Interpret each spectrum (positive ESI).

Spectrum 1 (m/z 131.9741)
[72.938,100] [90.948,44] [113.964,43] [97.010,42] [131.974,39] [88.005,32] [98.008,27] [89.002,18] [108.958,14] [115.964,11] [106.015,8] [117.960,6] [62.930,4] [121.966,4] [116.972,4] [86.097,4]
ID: Likely iron adduct ion: FeC2H6NO2+. RT 8.5 min.

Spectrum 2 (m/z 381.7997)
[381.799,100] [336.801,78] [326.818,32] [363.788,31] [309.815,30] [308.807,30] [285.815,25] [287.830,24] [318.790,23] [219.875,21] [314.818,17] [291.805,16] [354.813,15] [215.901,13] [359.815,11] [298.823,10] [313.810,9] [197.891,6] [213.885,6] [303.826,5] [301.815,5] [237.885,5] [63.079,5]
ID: Likely inorganic or metal-containing ion. RT 8.6 min.

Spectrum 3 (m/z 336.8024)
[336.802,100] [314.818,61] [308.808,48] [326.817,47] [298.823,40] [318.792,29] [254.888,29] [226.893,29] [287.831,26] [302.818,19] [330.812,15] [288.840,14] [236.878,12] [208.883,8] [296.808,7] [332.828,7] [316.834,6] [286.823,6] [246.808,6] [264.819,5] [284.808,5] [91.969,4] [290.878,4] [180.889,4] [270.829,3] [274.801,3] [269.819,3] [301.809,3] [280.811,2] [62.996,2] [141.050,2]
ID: Likely inorganic or metal-containing ion. RT 8.6 min.

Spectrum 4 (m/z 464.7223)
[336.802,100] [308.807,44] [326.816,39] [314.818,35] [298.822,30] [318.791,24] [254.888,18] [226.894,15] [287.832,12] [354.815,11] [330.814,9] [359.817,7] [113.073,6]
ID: Likely inorganic or metal-containing ion. RT 8.6 min.

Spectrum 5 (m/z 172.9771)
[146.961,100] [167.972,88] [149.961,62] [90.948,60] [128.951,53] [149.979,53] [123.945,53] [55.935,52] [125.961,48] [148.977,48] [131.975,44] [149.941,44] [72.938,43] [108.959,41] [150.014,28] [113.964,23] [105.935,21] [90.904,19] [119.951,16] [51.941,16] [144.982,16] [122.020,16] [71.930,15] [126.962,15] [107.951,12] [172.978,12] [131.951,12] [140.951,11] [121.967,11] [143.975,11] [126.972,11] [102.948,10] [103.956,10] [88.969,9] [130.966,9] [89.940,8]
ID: Likely inorganic or metal-containing ion. RT 8.6 min.

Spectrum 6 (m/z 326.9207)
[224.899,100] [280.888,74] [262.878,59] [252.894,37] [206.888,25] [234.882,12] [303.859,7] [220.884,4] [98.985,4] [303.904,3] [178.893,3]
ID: Likely inorganic or metal-containing ion. RT 8.6 min.

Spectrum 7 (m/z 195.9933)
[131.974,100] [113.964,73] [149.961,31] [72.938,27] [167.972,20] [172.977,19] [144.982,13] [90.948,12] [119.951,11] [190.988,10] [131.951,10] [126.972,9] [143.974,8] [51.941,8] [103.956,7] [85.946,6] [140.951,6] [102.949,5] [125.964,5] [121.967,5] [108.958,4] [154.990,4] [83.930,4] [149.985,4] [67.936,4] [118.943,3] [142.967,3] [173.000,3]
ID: Likely inorganic or metal-containing ion. RT 8.6 min.

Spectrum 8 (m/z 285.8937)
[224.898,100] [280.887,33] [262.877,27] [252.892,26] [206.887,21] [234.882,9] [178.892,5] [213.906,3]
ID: Likely inorganic or metal-containing ion. RT 8.5 min.

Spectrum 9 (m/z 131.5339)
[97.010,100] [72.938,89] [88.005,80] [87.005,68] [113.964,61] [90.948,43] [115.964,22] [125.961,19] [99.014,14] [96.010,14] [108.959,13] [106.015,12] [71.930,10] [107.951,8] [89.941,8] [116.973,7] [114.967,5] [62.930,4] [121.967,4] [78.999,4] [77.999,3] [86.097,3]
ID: Likely inorganic or metal-containing ion. A better scan would help confirm this. RT 8.5 min.

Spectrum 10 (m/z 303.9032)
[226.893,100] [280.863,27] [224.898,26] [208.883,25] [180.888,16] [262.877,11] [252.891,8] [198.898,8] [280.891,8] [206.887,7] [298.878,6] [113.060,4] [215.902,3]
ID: Likely inorganic or metal-containing ion. RT 8.6 min.

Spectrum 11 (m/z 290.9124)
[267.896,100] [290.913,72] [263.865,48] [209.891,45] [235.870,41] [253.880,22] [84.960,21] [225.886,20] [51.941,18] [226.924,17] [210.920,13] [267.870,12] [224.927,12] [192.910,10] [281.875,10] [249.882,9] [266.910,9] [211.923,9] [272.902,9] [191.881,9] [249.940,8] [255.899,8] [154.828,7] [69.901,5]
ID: Likely inorganic or metal-containing ion. RT 8.6 min.

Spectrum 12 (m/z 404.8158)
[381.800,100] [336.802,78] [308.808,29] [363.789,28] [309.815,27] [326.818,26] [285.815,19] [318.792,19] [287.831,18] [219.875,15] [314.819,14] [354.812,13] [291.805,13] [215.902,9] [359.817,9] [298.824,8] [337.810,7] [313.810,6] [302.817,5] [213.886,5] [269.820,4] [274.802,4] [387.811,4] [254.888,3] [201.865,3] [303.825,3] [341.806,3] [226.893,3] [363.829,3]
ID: Likely inorganic or metal-containing ion. RT 8.6 min.

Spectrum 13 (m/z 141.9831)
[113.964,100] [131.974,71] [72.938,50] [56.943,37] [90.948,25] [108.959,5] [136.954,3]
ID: Likely inorganic or metal-containing ion. RT 8.5 min.

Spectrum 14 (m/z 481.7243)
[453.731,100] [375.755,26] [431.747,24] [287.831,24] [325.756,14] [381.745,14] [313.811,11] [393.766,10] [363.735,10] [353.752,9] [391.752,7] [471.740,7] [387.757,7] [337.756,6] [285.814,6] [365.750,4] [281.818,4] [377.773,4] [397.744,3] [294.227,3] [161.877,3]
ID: Likely inorganic or metal-containing ion. RT 8.6 min.

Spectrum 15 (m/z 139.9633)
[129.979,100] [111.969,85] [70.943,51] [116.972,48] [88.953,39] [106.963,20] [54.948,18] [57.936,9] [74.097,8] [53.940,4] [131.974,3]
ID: Likely inorganic or metal-containing ion. RT 8.7 min.

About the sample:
Instrument: Orbitrap
Study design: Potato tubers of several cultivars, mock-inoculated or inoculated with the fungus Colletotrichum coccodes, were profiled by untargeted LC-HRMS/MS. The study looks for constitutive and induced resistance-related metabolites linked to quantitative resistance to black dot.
Run type: pooled QC
